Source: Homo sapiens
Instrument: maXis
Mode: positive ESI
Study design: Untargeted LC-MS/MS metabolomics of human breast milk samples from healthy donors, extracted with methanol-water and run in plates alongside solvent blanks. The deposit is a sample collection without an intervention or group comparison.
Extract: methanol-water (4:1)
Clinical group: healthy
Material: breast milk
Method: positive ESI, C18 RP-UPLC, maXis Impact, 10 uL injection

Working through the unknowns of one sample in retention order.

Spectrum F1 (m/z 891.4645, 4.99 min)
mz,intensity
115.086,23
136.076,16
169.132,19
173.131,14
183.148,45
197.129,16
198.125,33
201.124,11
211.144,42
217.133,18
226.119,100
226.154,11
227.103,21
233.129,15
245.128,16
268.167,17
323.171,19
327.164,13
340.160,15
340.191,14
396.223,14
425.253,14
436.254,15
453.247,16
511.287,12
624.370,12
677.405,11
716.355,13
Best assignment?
Fragments with one fitting formula: 136.076 C8H10NO+, 115.086 C5H11N2O+. Possible markers: 136.076 (tyrosine immonium).

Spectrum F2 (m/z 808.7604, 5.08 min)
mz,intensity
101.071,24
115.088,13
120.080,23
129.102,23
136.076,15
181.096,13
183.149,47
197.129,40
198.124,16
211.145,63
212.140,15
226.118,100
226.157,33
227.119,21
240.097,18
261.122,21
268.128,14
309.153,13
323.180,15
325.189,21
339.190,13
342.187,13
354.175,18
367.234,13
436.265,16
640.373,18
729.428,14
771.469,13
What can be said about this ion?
Fragments with one fitting formula: 136.076 C8H10NO+, 101.071 C4H9N2O+.

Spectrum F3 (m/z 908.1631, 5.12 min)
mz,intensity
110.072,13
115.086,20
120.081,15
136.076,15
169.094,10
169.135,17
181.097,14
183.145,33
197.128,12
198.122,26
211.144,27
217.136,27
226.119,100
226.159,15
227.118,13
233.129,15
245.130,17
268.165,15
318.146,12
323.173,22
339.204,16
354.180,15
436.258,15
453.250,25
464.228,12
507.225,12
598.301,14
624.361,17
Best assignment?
Fragments with one fitting formula: 120.081 C8H10N+, 115.086 C5H11N2O+. Possible markers: 120.081 (phenylalanine immonium).

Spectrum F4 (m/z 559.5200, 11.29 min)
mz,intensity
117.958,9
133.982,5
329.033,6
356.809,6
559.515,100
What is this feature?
The ion is C34H68N2NaO2+. Another ion of the same compound would help confirm this.
